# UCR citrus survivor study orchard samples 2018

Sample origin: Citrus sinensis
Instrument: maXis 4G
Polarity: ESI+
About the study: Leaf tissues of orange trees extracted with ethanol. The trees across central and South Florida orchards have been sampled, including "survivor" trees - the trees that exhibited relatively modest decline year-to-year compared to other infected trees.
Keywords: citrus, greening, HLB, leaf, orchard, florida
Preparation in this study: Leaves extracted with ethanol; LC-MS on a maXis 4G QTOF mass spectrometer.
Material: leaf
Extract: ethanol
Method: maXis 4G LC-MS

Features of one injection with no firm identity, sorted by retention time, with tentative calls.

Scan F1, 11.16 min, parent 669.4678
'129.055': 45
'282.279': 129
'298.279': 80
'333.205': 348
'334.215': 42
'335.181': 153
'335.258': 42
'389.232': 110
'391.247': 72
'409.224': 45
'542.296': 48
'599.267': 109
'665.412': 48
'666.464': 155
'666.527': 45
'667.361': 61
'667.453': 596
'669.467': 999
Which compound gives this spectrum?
Fragments with one fitting formula: 129.055 C6H9O3+. Formula: undetermined. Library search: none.

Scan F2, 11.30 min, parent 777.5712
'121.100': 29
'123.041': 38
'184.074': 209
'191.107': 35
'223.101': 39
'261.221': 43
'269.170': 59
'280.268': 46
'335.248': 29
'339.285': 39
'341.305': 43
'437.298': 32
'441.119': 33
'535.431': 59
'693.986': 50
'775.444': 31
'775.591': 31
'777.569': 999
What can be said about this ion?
Formula: undetermined. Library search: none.

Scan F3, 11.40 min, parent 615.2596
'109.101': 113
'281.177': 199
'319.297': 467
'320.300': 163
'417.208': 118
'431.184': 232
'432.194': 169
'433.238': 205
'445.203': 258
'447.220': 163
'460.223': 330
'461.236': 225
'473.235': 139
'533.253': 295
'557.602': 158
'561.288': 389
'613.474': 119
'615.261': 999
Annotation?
Fragments with one fitting formula: 109.101 C8H13+. Formula: undetermined. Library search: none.

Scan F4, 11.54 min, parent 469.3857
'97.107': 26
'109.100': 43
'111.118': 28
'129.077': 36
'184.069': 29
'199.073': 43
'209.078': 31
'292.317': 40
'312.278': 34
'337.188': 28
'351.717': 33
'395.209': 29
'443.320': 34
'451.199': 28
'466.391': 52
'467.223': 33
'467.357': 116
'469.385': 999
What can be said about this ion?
Formula: undetermined. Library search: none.

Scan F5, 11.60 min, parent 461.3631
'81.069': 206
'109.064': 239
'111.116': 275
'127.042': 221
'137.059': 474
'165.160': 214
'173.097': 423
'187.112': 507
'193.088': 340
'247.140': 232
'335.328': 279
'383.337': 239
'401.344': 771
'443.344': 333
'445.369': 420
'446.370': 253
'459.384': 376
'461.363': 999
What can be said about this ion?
Tentative composition C29H49O4+.

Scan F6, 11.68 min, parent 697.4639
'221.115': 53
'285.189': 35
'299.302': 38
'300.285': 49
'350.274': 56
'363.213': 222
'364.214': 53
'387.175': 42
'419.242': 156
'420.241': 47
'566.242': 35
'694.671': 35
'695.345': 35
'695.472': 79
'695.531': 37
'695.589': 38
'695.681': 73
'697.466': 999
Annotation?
Formula: undetermined. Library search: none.

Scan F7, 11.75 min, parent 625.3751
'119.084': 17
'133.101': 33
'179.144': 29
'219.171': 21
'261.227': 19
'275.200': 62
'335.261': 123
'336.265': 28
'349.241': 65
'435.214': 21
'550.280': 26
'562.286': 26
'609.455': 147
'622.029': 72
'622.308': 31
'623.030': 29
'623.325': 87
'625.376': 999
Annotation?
Fragments with one fitting formula: 133.101 C10H13+. Formula: undetermined. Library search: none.

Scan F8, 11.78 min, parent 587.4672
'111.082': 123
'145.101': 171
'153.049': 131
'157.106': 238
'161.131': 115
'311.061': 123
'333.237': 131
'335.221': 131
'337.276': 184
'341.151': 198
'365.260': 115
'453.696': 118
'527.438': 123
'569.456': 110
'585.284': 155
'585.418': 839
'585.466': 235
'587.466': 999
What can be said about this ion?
Tentative composition C37H63O5+.

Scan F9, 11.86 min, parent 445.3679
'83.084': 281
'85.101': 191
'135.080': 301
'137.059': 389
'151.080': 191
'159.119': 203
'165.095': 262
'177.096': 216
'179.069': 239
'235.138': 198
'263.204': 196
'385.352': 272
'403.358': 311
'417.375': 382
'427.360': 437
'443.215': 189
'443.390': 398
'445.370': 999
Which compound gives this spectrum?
Composition C29H49O3+; not identified further.

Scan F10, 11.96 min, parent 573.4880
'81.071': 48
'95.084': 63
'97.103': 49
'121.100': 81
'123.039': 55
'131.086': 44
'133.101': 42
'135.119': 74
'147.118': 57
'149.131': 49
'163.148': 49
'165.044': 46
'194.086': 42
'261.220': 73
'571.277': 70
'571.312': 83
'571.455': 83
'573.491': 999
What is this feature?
Tentative composition C37H65O4+. This scan alone may not settle the call.

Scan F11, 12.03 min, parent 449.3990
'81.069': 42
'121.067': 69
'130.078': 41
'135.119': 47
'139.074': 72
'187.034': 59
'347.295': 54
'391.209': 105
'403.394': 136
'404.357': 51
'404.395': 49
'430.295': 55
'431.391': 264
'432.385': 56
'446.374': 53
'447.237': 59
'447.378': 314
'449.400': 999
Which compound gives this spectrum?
Tentative composition C29H53O3+.

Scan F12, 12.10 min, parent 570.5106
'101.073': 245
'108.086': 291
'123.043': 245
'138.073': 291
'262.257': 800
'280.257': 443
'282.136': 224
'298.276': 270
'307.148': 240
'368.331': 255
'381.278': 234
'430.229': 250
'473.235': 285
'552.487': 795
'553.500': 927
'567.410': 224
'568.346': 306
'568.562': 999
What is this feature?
Composition C34H68NO5+; not identified further. This scan alone may not settle the call. Some main peaks are unassigned, so the spectrum may be mixed.

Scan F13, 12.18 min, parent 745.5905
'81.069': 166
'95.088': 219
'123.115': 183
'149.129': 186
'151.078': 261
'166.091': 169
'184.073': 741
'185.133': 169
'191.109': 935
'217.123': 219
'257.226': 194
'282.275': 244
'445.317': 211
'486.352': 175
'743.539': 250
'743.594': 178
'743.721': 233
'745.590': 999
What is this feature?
Fragments with one fitting formula: 149.129 C6H17N2O2+, 81.069 C6H9+. Formula: undetermined. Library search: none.

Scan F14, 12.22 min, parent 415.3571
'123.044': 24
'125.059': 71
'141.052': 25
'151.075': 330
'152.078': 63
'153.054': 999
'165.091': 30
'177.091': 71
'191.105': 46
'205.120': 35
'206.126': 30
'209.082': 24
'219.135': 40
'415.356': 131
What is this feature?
Tentative composition C28H47O2+. This scan alone may not settle the call. Some main peaks are unassigned, so the spectrum may be mixed.

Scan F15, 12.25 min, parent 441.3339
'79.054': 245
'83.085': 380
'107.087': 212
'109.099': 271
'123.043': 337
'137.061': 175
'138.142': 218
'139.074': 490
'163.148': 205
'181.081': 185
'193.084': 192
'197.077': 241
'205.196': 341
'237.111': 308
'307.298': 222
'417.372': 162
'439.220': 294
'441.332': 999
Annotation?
Tentative composition C27H46NaO3+. Another ion of the same compound would help confirm this.

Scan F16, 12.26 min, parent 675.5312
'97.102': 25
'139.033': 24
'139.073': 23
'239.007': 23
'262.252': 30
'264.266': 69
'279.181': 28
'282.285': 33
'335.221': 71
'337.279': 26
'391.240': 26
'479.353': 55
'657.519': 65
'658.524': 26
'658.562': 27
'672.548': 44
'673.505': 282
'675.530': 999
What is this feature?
Mass differences fit H2O to 657.519. Fragments with one fitting formula: 97.102 C7H13+. Formula: undetermined. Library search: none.

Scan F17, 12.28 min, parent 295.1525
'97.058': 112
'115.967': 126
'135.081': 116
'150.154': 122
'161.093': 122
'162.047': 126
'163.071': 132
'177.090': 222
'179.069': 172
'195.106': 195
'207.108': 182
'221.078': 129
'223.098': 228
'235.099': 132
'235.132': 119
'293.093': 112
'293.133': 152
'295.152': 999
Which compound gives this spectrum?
Mass differences fit C2H4O2 to 235.132. Formula: undetermined. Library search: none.

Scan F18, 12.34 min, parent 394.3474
'81.071': 13 C6H9+
'95.051': 11
'95.085': 18 C7H11+
'120.082': 11 C8H10N+
'123.039': 11
'134.096': 140 C9H12N+
'135.101': 20
'177.163': 12
'237.110': 11
'265.106': 15
'273.184': 11
'322.248': 17
'323.148': 17
'323.257': 46
'349.166': 19
'392.213': 20
'392.372': 11
'394.348': 999 C28H44N+ (precursor)
Which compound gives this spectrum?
[M+H]+ of C28H43N, probably DODPA, CC(C)(C)CC(C)(C)c1ccc(Nc2ccc(C(C)(C)CC(C)(C)C)cc2)cc1. Class: Benzene and substituted derivatives.
Possible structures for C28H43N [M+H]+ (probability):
- 0.82 DODPA, CC(C)(C)CC(C)(C)c1ccc(Nc2ccc(C(C)(C)CC(C)(C)C)cc2)cc1
- 0.18 other

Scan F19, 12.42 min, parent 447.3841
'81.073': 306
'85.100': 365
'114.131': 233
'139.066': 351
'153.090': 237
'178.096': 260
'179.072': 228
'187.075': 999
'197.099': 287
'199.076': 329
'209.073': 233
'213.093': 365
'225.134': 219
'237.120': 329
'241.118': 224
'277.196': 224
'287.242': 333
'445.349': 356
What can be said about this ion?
Tentative composition C29H51O3+. Some main peaks are unassigned, so the spectrum may be mixed.

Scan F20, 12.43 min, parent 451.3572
'153.091': 113 C9H13O2+
'159.081': 59 C11H11O+
'171.081': 111 C12H11O+
'185.099': 53
'187.037': 75
'187.076': 447 C12H11O2+
'188.078': 55
'199.077': 77
'209.095': 51
'213.092': 62 C14H13O2+
'223.114': 53
'225.131': 58
'226.098': 49
'227.106': 116 C15H15O2+
'241.120': 61
'411.115': 48
'449.283': 41
'451.358': 999 C31H47O2+ (precursor)
Best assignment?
Tentative composition C31H47O2+. Class: Prenol lipids.
Possible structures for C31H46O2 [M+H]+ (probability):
- 0.26 Phylloquinone, CC(=CCC1=C(C)C(=O)c2ccccc2C1=O)CCCC(C)CCCC(C)CCCC(C)C
- 0.13 Cc1c2c(c3ccccc3c1O)OC(C)(CCCC(C)CCCC(C)CCCC(C)C)C=C2
- 0.07 CC(=CCCC1=Cc2ccccc2C(=O)C1=O)CCCC(C)CCCC(C)CCCC(C)C
- 0.05 CC(=CCCC1=CC(=O)c2ccccc2C1=O)CCCC(C)CCCC(C)CCCC(C)C
- 0.04 CC1=C(C=CC(C)CCCC(C)CCCC(C)CCCC(C)C)C(=O)c2ccccc2C1=O
- 0.45 other

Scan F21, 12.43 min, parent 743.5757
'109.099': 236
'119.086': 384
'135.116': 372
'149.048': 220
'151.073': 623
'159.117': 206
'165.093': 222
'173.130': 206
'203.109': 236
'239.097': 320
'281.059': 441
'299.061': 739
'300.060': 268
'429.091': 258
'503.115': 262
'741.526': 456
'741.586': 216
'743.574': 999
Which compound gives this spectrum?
Fragments with one fitting formula: 159.117 C12H15+, 135.116 C10H15+, 119.086 C9H11+. Formula: undetermined. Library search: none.

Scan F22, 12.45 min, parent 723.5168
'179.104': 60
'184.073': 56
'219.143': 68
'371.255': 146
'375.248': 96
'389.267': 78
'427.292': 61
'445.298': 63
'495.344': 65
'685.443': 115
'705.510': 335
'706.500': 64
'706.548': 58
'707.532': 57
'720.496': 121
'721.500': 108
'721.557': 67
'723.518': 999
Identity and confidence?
Formula: undetermined. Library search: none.

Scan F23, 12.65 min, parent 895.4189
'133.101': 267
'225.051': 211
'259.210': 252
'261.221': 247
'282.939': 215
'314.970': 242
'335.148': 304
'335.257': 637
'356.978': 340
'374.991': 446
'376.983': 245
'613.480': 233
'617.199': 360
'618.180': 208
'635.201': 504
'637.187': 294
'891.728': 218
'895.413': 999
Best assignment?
Fragments with one fitting formula: 133.101 C10H13+. Formula: undetermined. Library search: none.

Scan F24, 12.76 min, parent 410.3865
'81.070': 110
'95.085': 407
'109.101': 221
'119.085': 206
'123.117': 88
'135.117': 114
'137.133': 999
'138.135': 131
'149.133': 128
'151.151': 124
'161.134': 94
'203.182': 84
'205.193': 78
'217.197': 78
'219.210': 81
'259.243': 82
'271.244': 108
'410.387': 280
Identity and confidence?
Composition C30H49+; not identified further. What was isolated is the M+1 isotope of that ion.

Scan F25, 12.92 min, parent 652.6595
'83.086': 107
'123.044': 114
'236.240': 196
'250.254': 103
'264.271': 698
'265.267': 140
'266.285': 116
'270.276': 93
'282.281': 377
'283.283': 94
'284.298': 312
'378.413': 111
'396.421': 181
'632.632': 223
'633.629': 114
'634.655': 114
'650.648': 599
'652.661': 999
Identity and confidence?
Tentative composition C42H86NO3+.
